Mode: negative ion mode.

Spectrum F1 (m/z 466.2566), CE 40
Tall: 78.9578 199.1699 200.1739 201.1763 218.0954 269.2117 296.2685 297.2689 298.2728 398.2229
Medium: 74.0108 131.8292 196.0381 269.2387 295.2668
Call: Ion formula probably C21H41NO8P-. Class: Glycerophospholipids. The spectrum may be mixed. Eluted at 7.4 min.
Assigned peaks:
  m/z 298.2728 C18H36NO2-
  m/z 269.2117 C16H29O3-
  m/z 199.1699 C12H23O2-
  m/z 78.9578 O3P-

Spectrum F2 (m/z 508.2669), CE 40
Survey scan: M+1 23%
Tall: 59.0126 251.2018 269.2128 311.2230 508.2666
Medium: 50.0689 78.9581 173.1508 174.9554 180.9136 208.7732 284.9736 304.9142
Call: C23H43NO9P-; most likely C23H44NO9P as [M-H]-. No structure assigned. Class: Glycerophospholipids. Eluted at 7.4 min.
Assigned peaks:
  m/z 508.2666 C23H43NO9P- (precursor)
  m/z 311.2230 C18H31O4-
  m/z 269.2128 C16H29O3-
  m/z 251.2018 C16H27O2-
  m/z 78.9581 O3P-
  m/z 59.0126 C2H3O2-

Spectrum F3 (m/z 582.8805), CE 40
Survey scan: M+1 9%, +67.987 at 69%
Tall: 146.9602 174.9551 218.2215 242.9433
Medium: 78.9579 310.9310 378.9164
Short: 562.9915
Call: Reads as inorganic or metal-containing ion. Eluted at 7.4 min.

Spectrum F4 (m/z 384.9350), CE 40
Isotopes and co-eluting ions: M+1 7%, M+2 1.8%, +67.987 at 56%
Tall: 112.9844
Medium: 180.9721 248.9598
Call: Reads as salt cluster ion (C6O6F9Na2-). Eluted at 7.4 min.

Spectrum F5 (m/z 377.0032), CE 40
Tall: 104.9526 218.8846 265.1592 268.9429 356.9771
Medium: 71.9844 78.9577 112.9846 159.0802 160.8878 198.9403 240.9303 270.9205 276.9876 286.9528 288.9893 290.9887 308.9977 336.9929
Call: Reads as inorganic or metal-containing ion. The spectrum may be mixed. Eluted at 7.4 min.

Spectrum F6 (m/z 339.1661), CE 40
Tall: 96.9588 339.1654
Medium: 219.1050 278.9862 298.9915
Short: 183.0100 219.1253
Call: C15H31O4S2-; most likely C15H32O4S2 as [M-H]-. No structure assigned. The spectrum may be mixed. Eluted at 7.4 min.
Assigned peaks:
  m/z 339.1654 C15H31O4S2- (precursor)
  m/z 219.1253 C11H23S2-
  m/z 219.1050 C10H19O3S-
  m/z 96.9588 HO4S-
Ranked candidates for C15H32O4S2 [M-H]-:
  CCCCCCCCCCCCSCCCOS(=O)(=O)O (in silico) (19%)
  something else (81%)

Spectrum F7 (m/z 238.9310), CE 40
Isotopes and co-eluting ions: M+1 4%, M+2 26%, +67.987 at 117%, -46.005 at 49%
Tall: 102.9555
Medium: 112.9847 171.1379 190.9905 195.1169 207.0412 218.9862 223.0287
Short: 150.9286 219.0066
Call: Reads as salt cluster ion (C3H3O6ClNa3-). Eluted at 7.4 min.

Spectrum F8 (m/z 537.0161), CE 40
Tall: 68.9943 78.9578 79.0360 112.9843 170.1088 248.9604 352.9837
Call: Reads as inorganic or metal-containing ion. The spectrum may be mixed. Eluted at 7.4 min.

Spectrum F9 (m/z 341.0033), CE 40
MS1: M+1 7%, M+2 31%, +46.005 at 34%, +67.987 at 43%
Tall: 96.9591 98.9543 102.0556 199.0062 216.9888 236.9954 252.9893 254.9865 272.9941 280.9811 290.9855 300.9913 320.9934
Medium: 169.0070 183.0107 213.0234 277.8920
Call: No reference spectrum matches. No formula scored well. Mass differences fit C2H4O2 to 280.9811. Eluted at 7.4 min.

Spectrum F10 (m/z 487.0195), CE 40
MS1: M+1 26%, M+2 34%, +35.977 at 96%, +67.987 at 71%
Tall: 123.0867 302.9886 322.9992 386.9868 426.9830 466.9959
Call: Reads as inorganic or metal-containing ion. This scan alone may not settle the call. Eluted at 7.4 min.

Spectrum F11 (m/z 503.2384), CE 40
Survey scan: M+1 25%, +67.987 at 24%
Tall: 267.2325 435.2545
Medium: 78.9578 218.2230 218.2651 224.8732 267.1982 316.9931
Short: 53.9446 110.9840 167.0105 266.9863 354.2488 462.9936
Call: Probably LPA 18:1, C21H41O7P, as [M-H+HCOONa]-. This ion alone may not settle the call. Eluted at 7.4 min.
Assigned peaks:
  m/z 267.2325 C17H31O2-
  m/z 266.9863 C5H9NaO9P-
  m/z 78.9578 O3P-

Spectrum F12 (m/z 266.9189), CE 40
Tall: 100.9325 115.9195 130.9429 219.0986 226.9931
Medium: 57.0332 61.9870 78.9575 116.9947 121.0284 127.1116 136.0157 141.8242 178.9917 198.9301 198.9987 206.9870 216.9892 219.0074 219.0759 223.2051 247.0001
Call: Reads as metal adduct ion. The spectrum may be mixed. Eluted at 7.4 min.

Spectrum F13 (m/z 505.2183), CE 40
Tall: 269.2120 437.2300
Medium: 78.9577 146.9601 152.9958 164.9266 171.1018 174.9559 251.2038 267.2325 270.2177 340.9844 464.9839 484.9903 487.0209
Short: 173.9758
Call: Ion formula probably C21H39NaO10P-. This ion alone may not settle the call. The spectrum may be mixed. Eluted at 7.4 min.
Assigned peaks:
  m/z 437.2300 C20H38O8P- (CHNaO2 lost)
  m/z 269.2120 C16H29O3-
  m/z 267.2325 C17H31O2-
  m/z 171.1018 C9H15O3-
  m/z 78.9577 O3P-

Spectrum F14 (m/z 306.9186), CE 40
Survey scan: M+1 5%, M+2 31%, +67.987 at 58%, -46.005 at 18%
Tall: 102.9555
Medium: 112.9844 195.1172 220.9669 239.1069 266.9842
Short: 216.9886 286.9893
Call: Reads as inorganic or metal-containing ion. Eluted at 7.4 min.

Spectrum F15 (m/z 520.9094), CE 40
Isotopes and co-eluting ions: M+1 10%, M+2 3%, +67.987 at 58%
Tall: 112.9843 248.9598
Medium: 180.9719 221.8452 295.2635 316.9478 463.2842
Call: Reads as inorganic or metal-containing ion. Eluted at 7.4 min.

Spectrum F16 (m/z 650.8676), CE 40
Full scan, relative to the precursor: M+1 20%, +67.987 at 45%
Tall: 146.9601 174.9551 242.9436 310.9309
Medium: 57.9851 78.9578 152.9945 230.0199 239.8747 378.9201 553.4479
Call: Reads as inorganic or metal-containing ion. Eluted at 7.4 min.

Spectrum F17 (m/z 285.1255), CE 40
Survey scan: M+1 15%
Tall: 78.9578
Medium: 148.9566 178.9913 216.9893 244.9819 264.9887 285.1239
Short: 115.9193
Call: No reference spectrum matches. Formula candidates: C14H22O4P- (24% of fragment height). Eluted at 7.4 min.

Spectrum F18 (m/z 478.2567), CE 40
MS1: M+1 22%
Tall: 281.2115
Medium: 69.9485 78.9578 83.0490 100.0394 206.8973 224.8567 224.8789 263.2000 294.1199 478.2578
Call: Probably PE 17:1, C22H42NO8P, as [M-H]-. Eluted at 7.4 min.
Assigned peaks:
  m/z 478.2578 C22H41NO8P- (precursor)
  m/z 281.2115 C17H29O3-
  m/z 263.2000 C17H27O2-
  m/z 100.0394 C4H6NO2-
  m/z 83.0490 C5H7O-
  m/z 78.9578 O3P-

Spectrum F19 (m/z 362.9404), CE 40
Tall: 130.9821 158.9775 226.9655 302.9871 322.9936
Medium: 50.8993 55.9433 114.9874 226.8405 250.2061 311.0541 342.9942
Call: Reads as inorganic or metal-containing ion. The spectrum may be mixed. Eluted at 7.4 min.

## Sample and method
Source: Edwardsiella tarda
Acquired on: Agilent 6470A
Time: 5 h
Material: Bacterial cells
Strain: ATCC 15947
Treatment: control (no arginine)
Medium: M9 minimal medium
This injection: sample source: Wild-type
Project: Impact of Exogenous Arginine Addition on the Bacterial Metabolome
